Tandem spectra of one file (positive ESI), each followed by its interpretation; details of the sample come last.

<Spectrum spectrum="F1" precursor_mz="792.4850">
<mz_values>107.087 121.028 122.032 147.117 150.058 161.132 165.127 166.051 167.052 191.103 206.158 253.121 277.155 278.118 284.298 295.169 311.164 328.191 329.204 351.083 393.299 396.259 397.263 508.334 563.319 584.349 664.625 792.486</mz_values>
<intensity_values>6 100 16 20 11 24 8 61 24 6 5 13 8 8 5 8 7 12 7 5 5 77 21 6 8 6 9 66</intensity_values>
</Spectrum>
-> By mass alone: 161.132 C12H17+, 147.117 C11H15+. Formula: undetermined. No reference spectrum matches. Retention time: 12.2 min.

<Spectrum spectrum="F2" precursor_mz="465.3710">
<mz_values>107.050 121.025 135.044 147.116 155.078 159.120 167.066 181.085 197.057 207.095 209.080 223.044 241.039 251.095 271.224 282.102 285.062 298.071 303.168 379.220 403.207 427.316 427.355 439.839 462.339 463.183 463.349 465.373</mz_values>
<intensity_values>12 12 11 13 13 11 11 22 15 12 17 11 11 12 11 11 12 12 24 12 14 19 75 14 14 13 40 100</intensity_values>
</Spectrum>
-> By mass alone: 147.116 C11H15+, 107.050 C7H7O+. Formula: undetermined. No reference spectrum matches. Retention time: 11.7 min.

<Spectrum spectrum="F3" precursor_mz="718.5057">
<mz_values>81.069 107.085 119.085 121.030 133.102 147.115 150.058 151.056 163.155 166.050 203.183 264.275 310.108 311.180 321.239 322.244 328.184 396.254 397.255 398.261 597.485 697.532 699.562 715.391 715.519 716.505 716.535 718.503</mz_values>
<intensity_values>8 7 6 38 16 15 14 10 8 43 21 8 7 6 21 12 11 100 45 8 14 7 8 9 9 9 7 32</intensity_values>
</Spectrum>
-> By mass alone: 163.155 C6H19N4O+, 133.102 C10H13+, 119.085 C9H11+, 107.085 C8H11+. Formula: undetermined. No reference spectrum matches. Retention time: 11.9 min.

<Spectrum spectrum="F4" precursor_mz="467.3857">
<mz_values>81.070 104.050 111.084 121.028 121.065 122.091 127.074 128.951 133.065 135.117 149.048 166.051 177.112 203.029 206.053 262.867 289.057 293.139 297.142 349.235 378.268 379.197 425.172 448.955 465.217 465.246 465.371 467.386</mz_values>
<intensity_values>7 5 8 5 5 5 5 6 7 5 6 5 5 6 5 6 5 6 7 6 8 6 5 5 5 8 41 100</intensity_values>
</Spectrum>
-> By mass alone: 135.117 C10H15+, 121.065 C8H9O+, 104.050 C7H6N+, 81.070 C6H9+. Ranked ion formulas (unconfirmed): C27H51N2O4+ (39% of fragment height). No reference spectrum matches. Retention time: 11.8 min.

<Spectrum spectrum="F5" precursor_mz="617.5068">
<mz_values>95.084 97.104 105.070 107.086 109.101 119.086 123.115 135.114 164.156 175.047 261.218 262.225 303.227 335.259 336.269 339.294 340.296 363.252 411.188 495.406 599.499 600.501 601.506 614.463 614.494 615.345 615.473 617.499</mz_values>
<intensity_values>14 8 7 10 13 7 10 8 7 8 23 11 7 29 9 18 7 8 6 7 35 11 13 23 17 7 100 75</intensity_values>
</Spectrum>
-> By mass alone: 119.086 C9H11+, 109.101 C8H13+, 107.086 C8H11+, 105.070 C8H9+. Formula: undetermined. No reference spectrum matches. Retention time: 12.0 min.

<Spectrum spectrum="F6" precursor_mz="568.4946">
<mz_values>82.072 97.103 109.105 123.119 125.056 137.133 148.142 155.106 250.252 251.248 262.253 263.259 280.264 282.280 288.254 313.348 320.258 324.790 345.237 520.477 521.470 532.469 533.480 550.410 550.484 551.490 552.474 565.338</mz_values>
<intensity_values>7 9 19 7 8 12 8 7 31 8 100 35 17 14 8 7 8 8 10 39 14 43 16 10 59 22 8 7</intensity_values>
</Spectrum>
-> Mass differences fit H2O to 550.484. Tentatively the lipid Cer 34:2;O4 (C34H65NO5, [M+H]+). Confidence 0.76. Retention time: 11.9 min.

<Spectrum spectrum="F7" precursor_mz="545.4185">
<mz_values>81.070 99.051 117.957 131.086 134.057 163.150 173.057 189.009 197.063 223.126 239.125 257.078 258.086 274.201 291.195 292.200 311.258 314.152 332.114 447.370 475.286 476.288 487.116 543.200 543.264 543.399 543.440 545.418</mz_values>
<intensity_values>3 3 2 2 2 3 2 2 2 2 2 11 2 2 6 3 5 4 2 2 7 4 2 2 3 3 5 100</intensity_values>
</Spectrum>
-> By mass alone: 131.086 C10H11+, 81.070 C6H9+. Formula: undetermined. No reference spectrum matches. Retention time: 11.9 min.

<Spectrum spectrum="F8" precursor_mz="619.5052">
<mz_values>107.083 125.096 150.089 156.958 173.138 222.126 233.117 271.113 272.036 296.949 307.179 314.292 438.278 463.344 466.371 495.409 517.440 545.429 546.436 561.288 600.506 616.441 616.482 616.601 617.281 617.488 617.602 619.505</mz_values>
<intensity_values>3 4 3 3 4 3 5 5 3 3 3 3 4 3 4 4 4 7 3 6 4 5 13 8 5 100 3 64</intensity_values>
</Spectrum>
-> Ranked ion formulas (unconfirmed): C37H67N2O5+ (52% of fragment height). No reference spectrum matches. Retention time: 12.2 min.

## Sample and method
Sample origin: Citrus sinensis
Mass spectrometer: maXis 4G
Preparation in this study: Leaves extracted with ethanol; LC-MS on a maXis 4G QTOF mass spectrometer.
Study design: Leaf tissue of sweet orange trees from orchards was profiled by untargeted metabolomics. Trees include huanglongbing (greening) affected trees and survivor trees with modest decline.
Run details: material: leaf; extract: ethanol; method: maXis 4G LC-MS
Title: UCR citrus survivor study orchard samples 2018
